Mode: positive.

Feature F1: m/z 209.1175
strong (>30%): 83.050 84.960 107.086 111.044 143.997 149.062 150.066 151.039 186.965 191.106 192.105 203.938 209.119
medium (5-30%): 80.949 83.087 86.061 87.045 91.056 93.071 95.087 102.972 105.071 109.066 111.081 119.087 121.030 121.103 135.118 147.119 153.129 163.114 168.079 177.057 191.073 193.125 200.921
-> Ion formula probably C12H17O3+. Observed at 181 s.

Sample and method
Organism listed for the study: Homo sapiens
Acquired on: Q Exactive
Preparation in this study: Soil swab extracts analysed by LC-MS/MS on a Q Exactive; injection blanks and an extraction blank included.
Sample metadata: setting: pine forest; health: post rupture; time: 6 days since placement; treatment: corpse decomposition; material: soil beneath corpse left hip
Study: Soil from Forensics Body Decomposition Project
Tags: Corpse, Swab, Decomposition
